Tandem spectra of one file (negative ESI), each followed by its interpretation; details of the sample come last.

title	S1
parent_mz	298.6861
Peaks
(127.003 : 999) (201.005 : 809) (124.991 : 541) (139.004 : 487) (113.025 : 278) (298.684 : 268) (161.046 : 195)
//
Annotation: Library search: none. No formula scored well. Retention time: 25 s.

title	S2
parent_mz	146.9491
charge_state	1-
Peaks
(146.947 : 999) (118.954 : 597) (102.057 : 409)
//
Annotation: Likely inorganic or metal-containing ion. This scan alone may not settle the call. Estimated probability 0.78. Retention time: 29 s.

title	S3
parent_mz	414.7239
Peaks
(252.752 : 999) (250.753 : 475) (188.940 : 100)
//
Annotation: Likely inorganic or metal-containing ion. This scan alone may not settle the call. Estimated probability 0.78. Retention time: 297 s.

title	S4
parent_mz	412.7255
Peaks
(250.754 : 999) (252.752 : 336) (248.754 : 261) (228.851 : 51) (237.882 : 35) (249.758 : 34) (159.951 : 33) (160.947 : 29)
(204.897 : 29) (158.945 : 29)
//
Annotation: Likely inorganic or metal-containing ion. Estimated probability 0.80. Retention time: 309 s.

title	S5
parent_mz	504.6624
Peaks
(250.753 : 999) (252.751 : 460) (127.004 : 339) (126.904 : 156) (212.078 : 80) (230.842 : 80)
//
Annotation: Likely inorganic or metal-containing ion. Estimated probability 0.80. Retention time: 327 s.

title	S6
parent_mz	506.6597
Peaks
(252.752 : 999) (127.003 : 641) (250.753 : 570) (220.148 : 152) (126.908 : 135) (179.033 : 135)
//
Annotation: Likely inorganic or metal-containing ion. Estimated probability 0.80. Retention time: 328 s.

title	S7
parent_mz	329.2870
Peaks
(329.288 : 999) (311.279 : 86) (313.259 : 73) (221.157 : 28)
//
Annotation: Ion formula probably C20H41OS-. This scan alone may not settle the call. Retention time: 535 s.

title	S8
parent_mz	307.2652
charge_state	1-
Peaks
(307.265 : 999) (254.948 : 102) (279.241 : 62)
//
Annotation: Ion formula probably C20H35O2-. This scan alone may not settle the call. Retention time: 563 s.

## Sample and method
Sample origin: Asparagopsis taxiformis
Instrument: Bruker timsTOF
Study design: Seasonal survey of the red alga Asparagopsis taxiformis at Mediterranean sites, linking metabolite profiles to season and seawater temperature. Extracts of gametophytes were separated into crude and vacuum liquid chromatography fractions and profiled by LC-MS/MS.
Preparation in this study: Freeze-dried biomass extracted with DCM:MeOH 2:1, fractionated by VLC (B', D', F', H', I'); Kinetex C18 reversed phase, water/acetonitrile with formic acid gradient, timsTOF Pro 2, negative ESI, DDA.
This injection: sampling year: 2022; extract: crude extract; time: Winter; material: gametophyte thalli
Dataset: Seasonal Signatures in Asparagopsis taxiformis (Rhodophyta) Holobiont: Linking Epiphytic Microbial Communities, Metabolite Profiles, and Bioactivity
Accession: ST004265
